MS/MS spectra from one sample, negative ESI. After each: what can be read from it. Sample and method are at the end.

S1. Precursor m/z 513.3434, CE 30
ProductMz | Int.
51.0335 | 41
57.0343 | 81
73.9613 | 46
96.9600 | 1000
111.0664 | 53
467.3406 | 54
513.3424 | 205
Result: Ion formula C28H49O8-; adduct and structure open. A better scan would help confirm this. The spectrum may be mixed. RT = 672 s

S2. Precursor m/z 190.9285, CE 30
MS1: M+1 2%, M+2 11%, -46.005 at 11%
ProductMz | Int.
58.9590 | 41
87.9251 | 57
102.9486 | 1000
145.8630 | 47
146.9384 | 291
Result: Reads as inorganic or metal-containing ion. Estimated probability 0.80. RT = 673 s

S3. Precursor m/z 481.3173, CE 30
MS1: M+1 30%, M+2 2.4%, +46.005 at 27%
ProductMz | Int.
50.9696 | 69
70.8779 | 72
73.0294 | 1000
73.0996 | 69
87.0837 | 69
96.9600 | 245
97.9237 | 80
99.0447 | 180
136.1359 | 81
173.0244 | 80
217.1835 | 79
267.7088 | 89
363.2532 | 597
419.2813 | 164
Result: Ranked ion formulas (unconfirmed): C27H45O7-, score 0.86. Assuming C27H45O7-: assigned ions: 419.2813 C25H39O5-, 363.2532 C22H35O4-, 99.0447 C5H7O2-, 73.0294 C3H5O2-. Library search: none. RT = 676 s

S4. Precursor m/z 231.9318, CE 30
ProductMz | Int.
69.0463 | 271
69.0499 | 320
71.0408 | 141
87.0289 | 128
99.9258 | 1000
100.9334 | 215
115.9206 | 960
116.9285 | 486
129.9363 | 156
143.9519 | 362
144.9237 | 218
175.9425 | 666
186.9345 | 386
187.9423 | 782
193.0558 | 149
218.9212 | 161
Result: Reads as inorganic or metal-containing ion. Estimated probability 0.80. RT = 678 s

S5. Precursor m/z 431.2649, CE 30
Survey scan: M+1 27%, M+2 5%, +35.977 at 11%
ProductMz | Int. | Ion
50.9361 | 10 | 
67.8790 | 24 | 
67.8829 | 67 | 
83.0502 | 22 | C5H7O-
85.0656 | 16 | C5H9O-
97.0655 | 13 | C6H9O-
125.0969 | 17 | C8H13O-
151.1538 | 14 | 
157.0879 | 14 | 
159.1025 | 29 | C8H15O3-
171.1031 | 27 | C9H15O3-
181.1230 | 33 | C11H17O2-
209.1548 | 72 | C13H21O2-
227.1652 | 43 | C13H23O3-
253.1446 | 38 | C14H21O4-
271.1550 | 26 | C14H23O5-
289.1651 | 27 | C14H25O6-
351.2553 | 21 | 
356.2052 | 14 | 
363.0135 | 13 | 
395.2434 | 53 | C22H35O6-
413.2551 | 146 | C22H37O7-
428.8125 | 16 | 
431.2645 | 1000 | precursor
Result: Ion formula probably C22H39O8-. Estimated probability 0.79. RT = 685 s

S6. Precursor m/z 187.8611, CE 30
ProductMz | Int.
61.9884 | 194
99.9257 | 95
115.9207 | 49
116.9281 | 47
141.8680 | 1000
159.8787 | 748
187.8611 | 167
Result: Reads as inorganic or metal-containing ion. Estimated probability 0.80. RT = 687 s

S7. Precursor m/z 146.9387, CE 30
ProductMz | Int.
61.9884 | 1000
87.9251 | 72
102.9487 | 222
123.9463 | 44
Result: Reads as inorganic or metal-containing ion. A better scan would help confirm this. Estimated probability 0.78. The spectrum may be mixed. RT = 687 s

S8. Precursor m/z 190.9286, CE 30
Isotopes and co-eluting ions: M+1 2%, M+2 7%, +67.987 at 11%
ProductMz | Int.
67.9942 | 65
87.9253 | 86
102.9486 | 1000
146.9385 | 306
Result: Reads as inorganic or metal-containing ion. Estimated probability 0.80. RT = 690 s

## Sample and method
Mass spectrometer: Thermo Scientific Q Exactive Plus
